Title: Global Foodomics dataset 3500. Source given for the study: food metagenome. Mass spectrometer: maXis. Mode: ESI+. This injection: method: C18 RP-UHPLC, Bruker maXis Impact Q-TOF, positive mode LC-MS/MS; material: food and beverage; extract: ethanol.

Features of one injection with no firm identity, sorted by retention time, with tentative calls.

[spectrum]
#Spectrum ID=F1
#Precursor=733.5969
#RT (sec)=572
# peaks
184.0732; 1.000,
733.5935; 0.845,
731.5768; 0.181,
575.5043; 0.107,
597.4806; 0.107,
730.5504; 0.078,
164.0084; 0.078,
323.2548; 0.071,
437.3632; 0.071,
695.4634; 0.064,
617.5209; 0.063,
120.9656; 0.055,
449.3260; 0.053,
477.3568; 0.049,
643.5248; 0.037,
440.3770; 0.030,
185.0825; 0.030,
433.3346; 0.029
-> Ion formula probably C41H83NO7P+. The selected precursor is its M+1 isotope peak.

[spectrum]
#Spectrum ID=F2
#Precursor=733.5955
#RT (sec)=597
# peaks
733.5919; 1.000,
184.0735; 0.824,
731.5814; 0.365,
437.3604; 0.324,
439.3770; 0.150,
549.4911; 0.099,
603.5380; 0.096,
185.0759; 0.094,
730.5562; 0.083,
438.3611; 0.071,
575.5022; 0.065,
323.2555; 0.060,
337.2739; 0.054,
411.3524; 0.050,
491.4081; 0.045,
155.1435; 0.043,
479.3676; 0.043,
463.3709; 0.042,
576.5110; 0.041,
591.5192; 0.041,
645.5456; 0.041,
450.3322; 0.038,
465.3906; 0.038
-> Ion formula probably C41H83NO7P+. The selected precursor is its M+1 isotope peak.

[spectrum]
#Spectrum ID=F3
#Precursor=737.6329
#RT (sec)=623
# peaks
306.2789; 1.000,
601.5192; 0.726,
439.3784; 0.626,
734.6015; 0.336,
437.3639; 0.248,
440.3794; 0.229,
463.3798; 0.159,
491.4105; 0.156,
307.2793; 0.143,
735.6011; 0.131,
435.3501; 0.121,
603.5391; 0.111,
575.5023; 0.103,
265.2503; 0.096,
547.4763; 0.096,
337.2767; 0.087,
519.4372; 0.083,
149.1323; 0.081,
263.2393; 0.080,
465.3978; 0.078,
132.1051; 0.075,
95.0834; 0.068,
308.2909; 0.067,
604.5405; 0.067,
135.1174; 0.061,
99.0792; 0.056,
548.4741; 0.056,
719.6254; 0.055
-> Small ions: 149.1323 C11H17+.

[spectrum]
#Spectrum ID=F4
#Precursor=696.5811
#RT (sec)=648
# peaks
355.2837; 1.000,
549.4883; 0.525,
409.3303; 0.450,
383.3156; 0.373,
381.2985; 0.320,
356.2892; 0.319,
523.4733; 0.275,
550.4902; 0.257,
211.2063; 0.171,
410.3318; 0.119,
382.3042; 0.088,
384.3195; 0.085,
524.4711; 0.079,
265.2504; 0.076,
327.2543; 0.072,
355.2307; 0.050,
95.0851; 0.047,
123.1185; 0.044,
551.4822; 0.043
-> Ion formula probably C41H78NO7+.
Peak formulas, by exact mass: 551.4822 C38H63O2+ (loss of C3H15NO5) | 549.4883 C35H65O4+ (loss of C6H13NO3) | 409.3303 C25H45O4+ | 383.3156 C23H43O4+ | 381.2985 C23H41O4+ | 355.2837 C21H39O4+ | 95.0851 C7H11+

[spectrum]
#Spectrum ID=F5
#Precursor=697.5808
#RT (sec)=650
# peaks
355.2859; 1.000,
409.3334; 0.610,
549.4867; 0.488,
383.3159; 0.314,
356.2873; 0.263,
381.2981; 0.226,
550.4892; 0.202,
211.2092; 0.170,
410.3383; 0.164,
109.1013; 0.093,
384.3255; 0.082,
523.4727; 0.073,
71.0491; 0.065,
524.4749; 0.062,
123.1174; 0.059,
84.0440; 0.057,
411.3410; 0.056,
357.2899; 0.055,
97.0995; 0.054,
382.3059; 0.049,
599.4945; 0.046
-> Ion formula C41H78NO7+; adduct and structure open. The selected precursor is its M+1 isotope peak.

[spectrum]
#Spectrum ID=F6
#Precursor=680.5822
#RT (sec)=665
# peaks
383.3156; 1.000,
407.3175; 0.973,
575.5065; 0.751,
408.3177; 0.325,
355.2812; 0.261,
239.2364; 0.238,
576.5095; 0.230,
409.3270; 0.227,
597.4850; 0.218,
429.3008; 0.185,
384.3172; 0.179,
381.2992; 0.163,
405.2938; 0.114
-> Ion formula probably C41H78NO6+. This ion alone may not settle the call.

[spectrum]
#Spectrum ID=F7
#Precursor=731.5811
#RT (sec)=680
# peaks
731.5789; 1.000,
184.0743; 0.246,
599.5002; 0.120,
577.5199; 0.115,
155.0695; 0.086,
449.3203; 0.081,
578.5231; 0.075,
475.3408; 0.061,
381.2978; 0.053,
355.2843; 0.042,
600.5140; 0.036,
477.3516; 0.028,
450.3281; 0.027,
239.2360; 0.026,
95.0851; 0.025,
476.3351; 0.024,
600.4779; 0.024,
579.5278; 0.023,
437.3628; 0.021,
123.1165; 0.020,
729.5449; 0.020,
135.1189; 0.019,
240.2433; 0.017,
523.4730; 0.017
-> Small ions: 123.1165 C9H15+, 95.0851 C7H11+.

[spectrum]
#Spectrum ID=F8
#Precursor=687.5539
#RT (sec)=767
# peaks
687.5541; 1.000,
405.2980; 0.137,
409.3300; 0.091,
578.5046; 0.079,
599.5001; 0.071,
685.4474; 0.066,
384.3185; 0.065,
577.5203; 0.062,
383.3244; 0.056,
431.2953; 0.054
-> Ion formula probably C41H76NaO6+.
Peak formulas, by exact mass: 687.5541 C41H76NaO6+ (precursor) | 578.5046 C40H66O2+• | 409.3300 C25H45O4+
